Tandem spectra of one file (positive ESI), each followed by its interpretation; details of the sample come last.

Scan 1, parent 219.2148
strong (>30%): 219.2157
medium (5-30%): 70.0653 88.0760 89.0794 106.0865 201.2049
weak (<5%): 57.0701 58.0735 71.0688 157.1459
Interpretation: Tentatively 2-[2-hydroxyethyl(octyl)amino]ethanol, CCCCCCCCN(CCO)CCO (C12H27NO2, [M+H]+). Likely class: Organonitrogen compounds. The selected precursor is its M+1 isotope peak. (p = 0.54). It comes off at 119 s. Energy setting: 35.

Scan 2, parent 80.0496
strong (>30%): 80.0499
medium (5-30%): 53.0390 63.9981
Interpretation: Best ion formula, uncertain: C5H6N+. It comes off at 117 s. Energy setting: 35.

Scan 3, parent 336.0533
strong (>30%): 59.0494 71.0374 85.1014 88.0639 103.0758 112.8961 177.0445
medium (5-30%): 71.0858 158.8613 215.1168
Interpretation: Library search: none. Formula: undetermined. It comes off at 136 s. Energy setting: 35.

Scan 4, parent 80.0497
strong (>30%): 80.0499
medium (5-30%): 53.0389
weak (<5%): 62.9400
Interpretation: Composition C5H6N+; not identified further. This scan alone may not settle the call. (p = 0.97). It comes off at 144 s. Energy setting: 35.
Peak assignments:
- 53.0389 C4H5+ (loss of HCN)
- 80.0499 C5H6N+ precursor

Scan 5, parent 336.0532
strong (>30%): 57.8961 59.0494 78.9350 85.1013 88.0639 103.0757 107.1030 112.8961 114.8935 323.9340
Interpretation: Best ion formula, uncertain: C11H15KN5O3S+. Another ion of the same compound would help confirm this. (p = 0.62). It comes off at 115 s. Energy setting: 35.
Peak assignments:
- 59.0494 C3H7O+
- 85.1013 C6H13+
- 103.0757 C5H11O2+

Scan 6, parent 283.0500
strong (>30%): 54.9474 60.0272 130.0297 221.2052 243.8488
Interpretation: Best ion formula, uncertain: C10H11N4O4S+. Some main peaks are unassigned, so the spectrum may be mixed. It comes off at 119 s. Energy setting: 35.

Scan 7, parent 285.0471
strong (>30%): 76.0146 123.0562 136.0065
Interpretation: Likely Sulfaethidole, CCc1nnc(NS(=O)(=O)c2ccc(N)cc2)s1 (C10H12N4O2S2, [M+H]+). This scan alone may not settle the call. (p = 0.71). It comes off at 120 s. Energy setting: 35.
Peak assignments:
- 123.0562 C6H7N2O+ (loss of C4H6N2OS2)
Candidates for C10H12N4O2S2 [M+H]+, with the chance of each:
- Sulfaethidole, CCc1nnc(NS(=O)(=O)c2ccc(N)cc2)s1, p=71%
- none of these, p=29%

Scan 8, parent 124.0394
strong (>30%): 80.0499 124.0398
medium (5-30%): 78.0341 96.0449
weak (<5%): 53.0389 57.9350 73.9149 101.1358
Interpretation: [M+H]+ of C6H5NO2; probably nicotinic acid, O=C(O)c1cccnc1 or a near isomer. (p = 0.73). It comes off at 137 s. Energy setting: 35.
Peak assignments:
- 53.0389 C4H5+ (loss of C2HNO2)
- 78.0341 C5H4N+ (loss of CH2O2)
- 80.0499 C5H6N+ (loss of CO2)
- 96.0449 C5H6NO+ (loss of CO)
- 124.0398 C6H6NO2+ precursor
Candidates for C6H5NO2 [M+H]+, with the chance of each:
- nicotinic acid, O=C(O)c1cccnc1, p=47%
- Isonicotinic acid, O=C(O)c1ccncc1, p=7%
- 1,4-dihydrofuro[3,4-b]pyrrol-6-one, O=C1OCc2cc[nH]c21, p=3%
- none of these, p=43%

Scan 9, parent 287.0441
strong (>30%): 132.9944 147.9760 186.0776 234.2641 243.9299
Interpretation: Best ion formula, uncertain: C10H13N4O2S2+. The selected precursor is its M+2 isotope peak. It comes off at 134 s. Energy setting: 35.

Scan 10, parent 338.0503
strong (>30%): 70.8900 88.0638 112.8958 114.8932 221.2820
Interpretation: Likely inorganic or metal-containing ion. This scan alone may not settle the call. (p = 0.78). It comes off at 115 s. Energy setting: 35.

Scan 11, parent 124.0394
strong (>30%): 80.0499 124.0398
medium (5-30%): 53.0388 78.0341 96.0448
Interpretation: [M+H]+ of C6H5NO2; probably nicotinic acid, O=C(O)c1cccnc1 or a near isomer. Likely class: Pyridines and derivatives. (p = 0.74). It comes off at 142 s. Energy setting: 35.
Peak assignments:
- 53.0388 C4H5+ (loss of C2HNO2)
- 78.0341 C5H4N+ (loss of CH2O2)
- 80.0499 C5H6N+ (loss of CO2)
- 96.0448 C5H6NO+ (loss of CO)
- 124.0398 C6H6NO2+ precursor
Candidates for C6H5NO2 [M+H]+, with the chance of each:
- nicotinic acid, O=C(O)c1cccnc1, p=47%
- Isonicotinic acid, O=C(O)c1ccncc1, p=7%
- 1,4-dihydrofuro[3,4-b]pyrrol-6-one, O=C1OCc2cc[nH]c21, p=3%
- none of these, p=43%

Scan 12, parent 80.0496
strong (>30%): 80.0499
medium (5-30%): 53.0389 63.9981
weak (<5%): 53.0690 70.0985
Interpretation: Composition C5H6N+; not identified further. It comes off at 122 s. Energy setting: 35.

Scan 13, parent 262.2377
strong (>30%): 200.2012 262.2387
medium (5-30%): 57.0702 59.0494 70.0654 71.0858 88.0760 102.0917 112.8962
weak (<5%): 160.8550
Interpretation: Tentatively 2-[2-(2-hydroxyethoxy)ethyl-octylamino]ethanol, CCCCCCCCN(CCO)CCOCCO (C14H31NO3, [M+H]+). (p = 0.67). It comes off at 117 s. Energy setting: 35.
Peak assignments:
- 57.0702 C4H9+
- 59.0494 C3H7O+
- 70.0654 C4H8N+ (loss of C10H24O3)
- 71.0858 C5H11+ (loss of C9H21NO3)
- 88.0760 C4H10NO+ (loss of C10H22O2)
- 102.0917 C5H12NO+ (loss of C9H20O2)
- 200.2012 C12H26NO+ (loss of C2H6O2)
- 262.2387 C14H32NO3+ precursor
Candidates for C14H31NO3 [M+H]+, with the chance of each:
- 2-[2-(2-hydroxyethoxy)ethyl-octylamino]ethanol, CCCCCCCCN(CCO)CCOCCO, p=67%
- none of these, p=33%

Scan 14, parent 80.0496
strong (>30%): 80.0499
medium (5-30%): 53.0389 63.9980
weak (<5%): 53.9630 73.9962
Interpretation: Composition C5H6N+; not identified further. This scan alone may not settle the call. It comes off at 128 s. Energy setting: 35.

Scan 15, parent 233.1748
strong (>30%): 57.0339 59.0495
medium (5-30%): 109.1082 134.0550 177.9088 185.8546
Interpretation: Best ion formula, uncertain: C12H25O4+. (p = 0.82). It comes off at 137 s. Energy setting: 35.
Peak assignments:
- 57.0339 C3H5O+ (loss of C9H20O3)
- 59.0495 C3H7O+ (loss of C9H18O3)
Candidates, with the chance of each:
- Tetrapropylene glycol, CC(O)COC(C)COC(C)COC(C)CO as [M+H-H2O]+, p=5%
- CC=COCC(C)OCC(C)OCC(C)O as [M+H]+, p=5%
- CC=COC(C)COCC(C)OCC(C)O as [M+H]+ (in silico), p=5%
- 3-[3-(3-prop-2-enoxypropoxy)propoxy]propan-1-ol, C=CCOCCCOCCCOCCCO as [M+H]+, p=4%
- none of these, p=81%

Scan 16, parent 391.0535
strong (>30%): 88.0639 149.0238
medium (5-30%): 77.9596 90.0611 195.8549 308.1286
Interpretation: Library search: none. Tentative formulas, best first: C16H15N4O4S2+ (score 0.20, explains 62%). It comes off at 128 s. Energy setting: 35.

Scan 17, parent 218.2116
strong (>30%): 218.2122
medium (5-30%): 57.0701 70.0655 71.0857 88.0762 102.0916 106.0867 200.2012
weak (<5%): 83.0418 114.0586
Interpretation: Tentatively 2-[2-hydroxyethyl(octyl)amino]ethanol, CCCCCCCCN(CCO)CCO (C12H27NO2, [M+H]+). Likely class: Organonitrogen compounds. (p = 0.58). It comes off at 123 s. Energy setting: 35.
Peak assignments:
- 57.0701 C4H9+ (loss of C8H19NO2)
- 70.0655 C4H8N+ (loss of C8H20O2)
- 71.0857 C5H11+ (loss of C7H17NO2)
- 88.0762 C4H10NO+ (loss of C8H18O)
- 102.0916 C5H12NO+ (loss of C7H16O)
- 106.0867 C4H12NO2+ (loss of C8H16)
- 200.2012 C12H26NO+ (loss of H2O)
- 218.2122 C12H28NO2+ precursor
Candidates, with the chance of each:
- 2-[2-hydroxyethyl(octyl)amino]ethanol, CCCCCCCCN(CCO)CCO as [M+H]+, p=58%
- Dodecanoic acid, CCCCCCCCCCCC(=O)O as [M+NH4]+, p=7%
- none of these, p=35%

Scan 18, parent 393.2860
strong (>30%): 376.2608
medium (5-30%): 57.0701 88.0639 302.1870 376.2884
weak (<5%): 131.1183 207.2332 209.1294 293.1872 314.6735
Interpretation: C21H37N4O3+; most likely C21H33N3O3 as [M+NH4]+. No structure assigned. Likely class: Benzene and substituted derivatives. (p = 0.75). It comes off at 116 s. Energy setting: 35.
Peak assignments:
- 57.0701 C4H9+
- 376.2608 C21H34N3O3+ (loss of NH3)
Candidates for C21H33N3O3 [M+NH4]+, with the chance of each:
- CC(C)(C)C(=O)Nc1cc(NC(=O)C(C)(C)C)cc(NC(=O)C(C)(C)C)c1, p=35%
- none of these, p=65%

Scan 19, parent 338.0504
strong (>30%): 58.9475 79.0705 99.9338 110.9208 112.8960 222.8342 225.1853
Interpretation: Likely inorganic or metal-containing ion. (p = 0.65). It comes off at 134 s. Energy setting: 35.

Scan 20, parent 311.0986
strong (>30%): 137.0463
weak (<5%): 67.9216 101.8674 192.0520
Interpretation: Best ion formula, uncertain: C12H15N4O6+. (p = 0.89). It comes off at 130 s. Energy setting: 35.
Peak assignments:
- 137.0463 C5H5N4O+ (loss of C7H10O5)
Candidates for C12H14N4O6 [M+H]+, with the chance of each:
- O=C(O)CCC1OC(n2cnc3c(=O)[nH]cnc32)C(O)C1O, p=16%
- CC(=O)OCC1OC(n2cnc3c(=O)[nH]cnc32)C(O)C1O, p=9%
- CC(=O)C(O)C1OC(n2cnc3c(=O)[nH]cnc32)C(O)C1O, p=4%
- none of these, p=71%

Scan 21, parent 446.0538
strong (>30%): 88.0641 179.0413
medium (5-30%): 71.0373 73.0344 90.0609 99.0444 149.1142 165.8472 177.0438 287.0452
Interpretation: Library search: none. Formula: undetermined. It comes off at 133 s. Energy setting: 35.

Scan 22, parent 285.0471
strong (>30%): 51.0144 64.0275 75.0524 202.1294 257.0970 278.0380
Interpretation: Best ion formula, uncertain: C10H13N4O2S2+. This scan alone may not settle the call. Some main peaks are unassigned, so the spectrum may be mixed. It comes off at 129 s. Energy setting: 35.

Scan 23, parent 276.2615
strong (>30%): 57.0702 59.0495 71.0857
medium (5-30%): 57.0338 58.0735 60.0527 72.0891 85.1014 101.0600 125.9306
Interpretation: C16H35O3+; most likely C16H34O3 as [M+H]+. No structure assigned. The selected precursor is its M+1 isotope peak. (p = 0.92). It comes off at 117 s. Energy setting: 35.

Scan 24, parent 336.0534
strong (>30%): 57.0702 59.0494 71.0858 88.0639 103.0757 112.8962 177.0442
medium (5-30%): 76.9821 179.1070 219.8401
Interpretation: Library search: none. Formula: undetermined. It comes off at 141 s. Energy setting: 35.

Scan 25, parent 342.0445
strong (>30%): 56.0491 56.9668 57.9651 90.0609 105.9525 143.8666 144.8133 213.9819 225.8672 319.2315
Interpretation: Likely inorganic or metal-containing ion. (p = 0.65). It comes off at 142 s. Energy setting: 35.

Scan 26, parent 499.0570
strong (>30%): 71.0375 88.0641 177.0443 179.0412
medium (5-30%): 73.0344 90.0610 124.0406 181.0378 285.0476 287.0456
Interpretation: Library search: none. Formula: undetermined. It comes off at 138 s. Energy setting: 35.

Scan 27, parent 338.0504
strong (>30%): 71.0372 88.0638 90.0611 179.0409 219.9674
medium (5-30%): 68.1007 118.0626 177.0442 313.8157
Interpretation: Likely inorganic or metal-containing ion. This scan alone may not settle the call. (p = 0.78). It comes off at 138 s. Energy setting: 35.

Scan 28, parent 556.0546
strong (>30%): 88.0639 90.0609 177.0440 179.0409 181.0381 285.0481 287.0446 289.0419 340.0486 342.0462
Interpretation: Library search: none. Tentative formulas, best first: C17H22N3O14S2+ (score 0.62, explains 71%). If right, neutral C17H21N3O14S2, [M+H]+. Assuming C17H22N3O14S2+: assigned ions: 287.0446 C8H15O9S+, 285.0481 C9H17O6S2+. It comes off at 130 s. Energy setting: 35.

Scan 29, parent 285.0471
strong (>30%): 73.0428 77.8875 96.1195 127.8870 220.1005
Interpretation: Best ion formula, uncertain: C10H13N4O2S2+. This scan alone may not settle the call. Some main peaks are unassigned, so the spectrum may be mixed. It comes off at 125 s. Energy setting: 35.

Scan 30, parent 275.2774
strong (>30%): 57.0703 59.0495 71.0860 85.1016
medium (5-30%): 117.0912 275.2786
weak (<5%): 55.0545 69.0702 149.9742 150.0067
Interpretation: Best ion formula, uncertain: C16H36NO2+. The selected precursor is its M+1 isotope peak. (p = 0.90) The spectrum may be mixed. It comes off at 117 s. Energy setting: 35.

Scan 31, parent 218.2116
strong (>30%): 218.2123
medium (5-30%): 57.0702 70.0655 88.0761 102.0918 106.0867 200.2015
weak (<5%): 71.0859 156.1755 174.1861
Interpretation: Tentatively 2-[2-hydroxyethyl(octyl)amino]ethanol, CCCCCCCCN(CCO)CCO (C12H27NO2, [M+H]+). Likely class: Organonitrogen compounds. (p = 0.60). It comes off at 118 s. Energy setting: 35.
Peak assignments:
- 57.0702 C4H9+ (loss of C8H19NO2)
- 70.0655 C4H8N+ (loss of C8H20O2)
- 71.0859 C5H11+ (loss of C7H17NO2)
- 88.0761 C4H10NO+ (loss of C8H18O)
- 102.0918 C5H12NO+ (loss of C7H16O)
- 106.0867 C4H12NO2+ (loss of C8H16)
- 174.1861 C10H24NO+ (loss of C2H4O)
- 200.2015 C12H26NO+ (loss of H2O)
- 218.2123 C12H28NO2+ precursor
Candidates, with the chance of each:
- 2-[2-hydroxyethyl(octyl)amino]ethanol, CCCCCCCCN(CCO)CCO as [M+H]+, p=60%
- Dodecanoic acid, CCCCCCCCCCCC(=O)O as [M+NH4]+, p=7%
- none of these, p=33%

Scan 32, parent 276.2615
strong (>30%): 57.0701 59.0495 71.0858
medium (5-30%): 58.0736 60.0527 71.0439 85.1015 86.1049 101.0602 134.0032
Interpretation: C16H35O3+; most likely C16H34O3 as [M+H]+. No structure assigned. The selected precursor is its M+1 isotope peak. (p = 0.91). It comes off at 142 s. Energy setting: 35.

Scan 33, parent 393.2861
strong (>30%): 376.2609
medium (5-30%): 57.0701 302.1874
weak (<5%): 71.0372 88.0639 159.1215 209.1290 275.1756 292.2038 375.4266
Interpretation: [M+NH4]+ of C21H33N3O3; a weak lead is CC(C)(C)C(=O)Nc1cc(NC(=O)C(C)(C)C)cc(NC(=O)C(C)(C)C)c1 or something close to it. Likely class: Benzene and substituted derivatives. (p = 0.51) The spectrum may be mixed. It comes off at 124 s. Energy setting: 35.
Peak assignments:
- 57.0701 C4H9+
- 209.1290 C11H17N2O2+ (loss of C10H20N2O)
- 376.2609 C21H34N3O3+ (loss of NH3)
Candidates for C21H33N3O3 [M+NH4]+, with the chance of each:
- CC(C)(C)C(=O)Nc1cc(NC(=O)C(C)(C)C)cc(NC(=O)C(C)(C)C)c1, p=36%
- none of these, p=64%

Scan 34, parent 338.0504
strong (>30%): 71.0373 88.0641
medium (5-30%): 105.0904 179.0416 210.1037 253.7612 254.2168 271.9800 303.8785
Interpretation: Likely inorganic or metal-containing ion. This scan alone may not settle the call. (p = 0.78). It comes off at 143 s. Energy setting: 35.

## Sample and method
Source: Vibrio cholerae
Instrument: Thermo Fusion Orbitrap
Sample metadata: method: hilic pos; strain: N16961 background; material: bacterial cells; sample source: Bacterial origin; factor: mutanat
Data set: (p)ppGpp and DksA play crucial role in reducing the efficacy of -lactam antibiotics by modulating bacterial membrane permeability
